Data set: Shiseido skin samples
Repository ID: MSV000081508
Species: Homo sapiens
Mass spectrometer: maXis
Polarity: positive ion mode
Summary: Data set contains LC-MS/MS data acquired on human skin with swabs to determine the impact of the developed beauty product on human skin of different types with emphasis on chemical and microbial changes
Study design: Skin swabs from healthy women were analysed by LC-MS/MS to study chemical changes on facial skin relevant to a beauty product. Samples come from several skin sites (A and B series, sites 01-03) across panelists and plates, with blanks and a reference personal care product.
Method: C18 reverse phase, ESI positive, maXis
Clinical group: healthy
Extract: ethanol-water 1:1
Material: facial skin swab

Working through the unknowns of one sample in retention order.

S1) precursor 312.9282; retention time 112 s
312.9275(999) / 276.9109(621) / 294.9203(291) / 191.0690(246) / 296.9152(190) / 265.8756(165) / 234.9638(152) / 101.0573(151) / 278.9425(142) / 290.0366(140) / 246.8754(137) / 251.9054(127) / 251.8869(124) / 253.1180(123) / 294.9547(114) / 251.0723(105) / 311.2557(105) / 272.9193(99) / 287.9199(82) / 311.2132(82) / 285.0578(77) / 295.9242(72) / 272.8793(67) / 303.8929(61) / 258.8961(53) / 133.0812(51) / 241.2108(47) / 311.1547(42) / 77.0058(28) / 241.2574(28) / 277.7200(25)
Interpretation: Neutral losses: H2O to 294.9203, H2S to 278.9425.

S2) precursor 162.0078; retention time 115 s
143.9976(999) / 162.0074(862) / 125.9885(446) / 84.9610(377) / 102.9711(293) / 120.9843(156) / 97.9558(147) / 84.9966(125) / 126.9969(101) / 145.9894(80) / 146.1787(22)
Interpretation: Reads as inorganic or metal-containing ion.

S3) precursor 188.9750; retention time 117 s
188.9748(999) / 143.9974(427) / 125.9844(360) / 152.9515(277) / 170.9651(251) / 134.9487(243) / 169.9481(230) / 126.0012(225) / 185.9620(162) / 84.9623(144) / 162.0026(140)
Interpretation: Reads as inorganic or metal-containing ion.
